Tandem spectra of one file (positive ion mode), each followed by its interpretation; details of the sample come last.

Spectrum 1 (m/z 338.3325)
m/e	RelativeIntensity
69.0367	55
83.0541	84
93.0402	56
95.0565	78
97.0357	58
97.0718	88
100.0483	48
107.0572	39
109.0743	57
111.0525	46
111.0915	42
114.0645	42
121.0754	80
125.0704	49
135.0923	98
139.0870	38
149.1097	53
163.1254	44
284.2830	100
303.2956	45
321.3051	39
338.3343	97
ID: Precursor loses NH3 to 321.3051, H2O + NH3 to 303.2956. Fragments with one fitting formula: 111.0915 C6H11N2+. It comes off at 6.8 min.

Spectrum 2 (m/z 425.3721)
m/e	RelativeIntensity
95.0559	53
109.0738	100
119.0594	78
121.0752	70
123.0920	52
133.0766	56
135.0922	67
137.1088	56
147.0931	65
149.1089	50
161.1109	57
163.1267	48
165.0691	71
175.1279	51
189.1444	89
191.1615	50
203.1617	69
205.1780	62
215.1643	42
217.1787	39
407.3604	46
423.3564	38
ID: Precursor loses H2O to 407.3604. Fragments with one fitting formula: 123.0920 C7H11N2+. It comes off at 7.3 min.

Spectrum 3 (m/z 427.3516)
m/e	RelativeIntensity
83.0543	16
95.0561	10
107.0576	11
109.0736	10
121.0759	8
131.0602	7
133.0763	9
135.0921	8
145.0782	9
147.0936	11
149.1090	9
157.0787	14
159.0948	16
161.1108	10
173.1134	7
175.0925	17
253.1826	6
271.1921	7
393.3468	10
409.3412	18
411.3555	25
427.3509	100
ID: Precursor loses H2O to 409.3412. Fragments with one fitting formula: 135.0921 C8H11N2+, 133.0763 C8H9N2+, 131.0602 C8H7N2+, 121.0759 C7H9N2+. It comes off at 6.9 min.

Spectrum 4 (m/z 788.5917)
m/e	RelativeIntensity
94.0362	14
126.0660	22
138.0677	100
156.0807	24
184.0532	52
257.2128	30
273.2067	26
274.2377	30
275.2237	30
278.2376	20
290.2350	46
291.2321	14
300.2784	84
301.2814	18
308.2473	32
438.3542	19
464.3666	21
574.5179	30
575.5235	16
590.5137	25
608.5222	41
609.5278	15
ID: Fragments with one fitting formula: 156.0807 C11H10N+, 126.0660 C5H8N3O+. It comes off at 6.7 min.

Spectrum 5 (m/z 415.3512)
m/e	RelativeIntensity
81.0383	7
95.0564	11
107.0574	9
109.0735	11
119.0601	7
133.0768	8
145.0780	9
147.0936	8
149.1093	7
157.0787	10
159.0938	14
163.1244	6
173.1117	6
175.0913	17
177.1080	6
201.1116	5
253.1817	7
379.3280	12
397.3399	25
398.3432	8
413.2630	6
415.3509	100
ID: Precursor loses H2O to 397.3399. Fragments with one fitting formula: 119.0601 C7H7N2+. It comes off at 6.8 min.

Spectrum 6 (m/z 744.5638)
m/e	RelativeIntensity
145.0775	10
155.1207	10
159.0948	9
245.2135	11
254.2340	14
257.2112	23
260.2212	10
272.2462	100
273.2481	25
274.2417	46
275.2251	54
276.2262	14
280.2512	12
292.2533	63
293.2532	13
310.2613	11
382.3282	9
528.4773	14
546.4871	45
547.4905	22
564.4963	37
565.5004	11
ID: Best ion formula, uncertain: C41H78NO10+. Some main peaks are unassigned, so the spectrum may be mixed. It comes off at 6.4 min.

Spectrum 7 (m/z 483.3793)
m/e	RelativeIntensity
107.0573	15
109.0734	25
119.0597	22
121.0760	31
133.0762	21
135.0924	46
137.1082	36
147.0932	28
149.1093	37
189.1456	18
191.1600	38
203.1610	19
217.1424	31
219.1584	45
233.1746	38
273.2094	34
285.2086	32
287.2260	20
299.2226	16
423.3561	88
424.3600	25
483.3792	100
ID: Precursor loses C2H4O2 to 423.3561. Fragments with one fitting formula: 133.0762 C8H9N2+, 121.0760 C7H9N2+. It comes off at 6.9 min.

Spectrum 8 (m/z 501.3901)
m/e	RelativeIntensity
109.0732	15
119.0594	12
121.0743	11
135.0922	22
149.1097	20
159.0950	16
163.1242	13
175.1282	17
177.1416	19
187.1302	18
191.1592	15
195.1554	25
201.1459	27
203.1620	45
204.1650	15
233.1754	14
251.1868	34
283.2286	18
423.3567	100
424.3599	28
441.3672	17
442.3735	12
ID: Precursor loses C2H4O2 to 441.3672. It comes off at 6.3 min.

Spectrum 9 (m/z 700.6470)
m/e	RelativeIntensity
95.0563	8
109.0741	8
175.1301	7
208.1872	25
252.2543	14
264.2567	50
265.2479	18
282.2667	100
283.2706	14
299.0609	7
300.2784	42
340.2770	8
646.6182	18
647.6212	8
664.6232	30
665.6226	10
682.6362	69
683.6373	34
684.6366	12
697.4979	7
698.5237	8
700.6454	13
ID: Best ion formula, uncertain: C42H86NO6+. A better scan would help confirm this. Some main peaks are unassigned, so the spectrum may be mixed. It comes off at 7.3 min.

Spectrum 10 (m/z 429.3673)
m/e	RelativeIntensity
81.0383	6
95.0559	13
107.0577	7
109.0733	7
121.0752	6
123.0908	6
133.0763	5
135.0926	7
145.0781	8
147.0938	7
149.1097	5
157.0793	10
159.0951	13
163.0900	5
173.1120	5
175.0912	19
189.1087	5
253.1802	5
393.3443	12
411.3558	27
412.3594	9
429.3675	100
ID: Precursor loses H2O to 411.3558, 2 H2O to 393.3443. Fragments with one fitting formula: 133.0763 C8H9N2+. It comes off at 7.0 min.

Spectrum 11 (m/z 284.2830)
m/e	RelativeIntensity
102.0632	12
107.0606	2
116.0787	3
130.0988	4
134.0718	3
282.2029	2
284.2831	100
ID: Not annotated. It comes off at 6.3 min.

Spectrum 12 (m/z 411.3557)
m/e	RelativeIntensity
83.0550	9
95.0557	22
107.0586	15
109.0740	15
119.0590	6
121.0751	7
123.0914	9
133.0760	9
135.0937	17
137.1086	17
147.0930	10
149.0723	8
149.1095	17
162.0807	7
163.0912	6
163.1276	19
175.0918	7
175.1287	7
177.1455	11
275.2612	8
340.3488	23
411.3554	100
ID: Fragments with one fitting formula: 133.0760 C8H9N2+, 123.0914 C7H11N2+. It comes off at 7.9 min.

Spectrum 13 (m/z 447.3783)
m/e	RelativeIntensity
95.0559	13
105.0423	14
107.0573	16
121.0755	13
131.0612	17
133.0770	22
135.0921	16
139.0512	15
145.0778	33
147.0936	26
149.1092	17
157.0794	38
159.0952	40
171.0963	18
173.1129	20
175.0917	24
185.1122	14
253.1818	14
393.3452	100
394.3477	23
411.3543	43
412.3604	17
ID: Precursor loses 3 H2O to 393.3452. Fragments with one fitting formula: 135.0921 C8H11N2+. It comes off at 7.0 min.

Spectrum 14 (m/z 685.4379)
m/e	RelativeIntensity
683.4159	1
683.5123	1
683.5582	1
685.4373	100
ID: Ion formula C42H63NaO4P+; adduct and structure open. This ion alone may not settle the call. It comes off at 8.3 min.

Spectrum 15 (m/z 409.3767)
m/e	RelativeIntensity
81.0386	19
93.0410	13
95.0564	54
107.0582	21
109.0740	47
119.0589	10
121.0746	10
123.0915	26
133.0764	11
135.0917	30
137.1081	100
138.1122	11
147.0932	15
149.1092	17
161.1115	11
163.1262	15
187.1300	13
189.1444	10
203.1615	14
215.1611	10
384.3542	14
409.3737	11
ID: Fragments with one fitting formula: 135.0917 C8H11N2+, 133.0764 C8H9N2+, 123.0915 C7H11N2+. It comes off at 7.7 min.

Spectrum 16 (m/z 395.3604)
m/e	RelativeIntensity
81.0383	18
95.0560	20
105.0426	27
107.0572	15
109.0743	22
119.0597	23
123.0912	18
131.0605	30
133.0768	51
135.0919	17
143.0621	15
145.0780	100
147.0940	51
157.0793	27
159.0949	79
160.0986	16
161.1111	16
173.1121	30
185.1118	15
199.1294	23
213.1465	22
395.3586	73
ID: Fragments with one fitting formula: 135.0919 C8H11N2+, 131.0605 C8H7N2+. It comes off at 6.9 min.

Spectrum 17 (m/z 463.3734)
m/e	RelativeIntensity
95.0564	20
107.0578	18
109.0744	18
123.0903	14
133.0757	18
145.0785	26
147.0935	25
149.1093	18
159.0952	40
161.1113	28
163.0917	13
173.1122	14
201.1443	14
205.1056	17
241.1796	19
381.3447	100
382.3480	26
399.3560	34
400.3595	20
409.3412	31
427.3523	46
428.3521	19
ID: Precursor loses 2 H2O to 427.3523, 3 H2O to 409.3412, CH2O2 + H2O to 399.3560. Fragments with one fitting formula: 133.0757 C8H9N2+. It comes off at 6.6 min.

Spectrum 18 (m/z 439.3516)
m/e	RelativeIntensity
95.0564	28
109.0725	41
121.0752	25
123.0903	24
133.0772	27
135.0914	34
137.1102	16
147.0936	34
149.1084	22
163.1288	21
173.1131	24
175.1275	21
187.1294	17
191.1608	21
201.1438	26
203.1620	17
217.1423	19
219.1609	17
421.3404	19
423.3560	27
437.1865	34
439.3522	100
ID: Precursor loses H2O to 421.3404. Fragments with one fitting formula: 135.0914 C8H11N2+. It comes off at 6.8 min.

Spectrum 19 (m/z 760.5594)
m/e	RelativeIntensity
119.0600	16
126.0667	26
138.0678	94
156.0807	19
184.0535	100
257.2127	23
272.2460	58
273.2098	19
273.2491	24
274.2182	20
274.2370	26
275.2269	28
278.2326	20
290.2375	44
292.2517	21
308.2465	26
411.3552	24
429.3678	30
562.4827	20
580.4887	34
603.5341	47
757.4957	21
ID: Fragments with one fitting formula: 156.0807 C11H10N+, 119.0600 C7H7N2+. It comes off at 6.4 min.

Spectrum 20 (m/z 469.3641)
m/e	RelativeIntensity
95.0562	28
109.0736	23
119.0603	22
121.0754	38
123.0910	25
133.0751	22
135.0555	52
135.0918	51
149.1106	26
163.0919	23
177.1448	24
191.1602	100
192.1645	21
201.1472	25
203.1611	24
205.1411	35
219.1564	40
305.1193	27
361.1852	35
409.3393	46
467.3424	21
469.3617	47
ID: Fragments with one fitting formula: 135.0918 C8H11N2+, 119.0603 C7H7N2+. It comes off at 6.7 min.

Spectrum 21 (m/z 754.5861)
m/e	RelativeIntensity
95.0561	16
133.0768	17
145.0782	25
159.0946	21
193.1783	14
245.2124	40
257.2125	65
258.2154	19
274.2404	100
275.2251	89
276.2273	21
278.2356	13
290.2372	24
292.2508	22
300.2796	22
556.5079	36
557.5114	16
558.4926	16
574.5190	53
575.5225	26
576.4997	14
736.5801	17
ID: Unassigned. It comes off at 6.8 min.

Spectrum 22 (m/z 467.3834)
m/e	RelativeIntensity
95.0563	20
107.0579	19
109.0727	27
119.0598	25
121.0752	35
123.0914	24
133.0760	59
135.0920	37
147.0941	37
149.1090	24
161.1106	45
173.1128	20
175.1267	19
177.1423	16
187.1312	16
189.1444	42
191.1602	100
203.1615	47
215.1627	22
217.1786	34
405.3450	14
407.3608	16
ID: Precursor loses C2H4O2 to 407.3608. Fragments with one fitting formula: 135.0920 C8H11N2+, 133.0760 C8H9N2+, 123.0914 C7H11N2+. It comes off at 7.0 min.

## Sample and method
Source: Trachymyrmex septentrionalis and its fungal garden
Instrument: impact HD
Sample metadata: chamber: top; material: fungus garden; latitude and longitude as deposited: 39.75 N, 74.58 W; extract: dichloromethane:methanol 2:1
Dataset: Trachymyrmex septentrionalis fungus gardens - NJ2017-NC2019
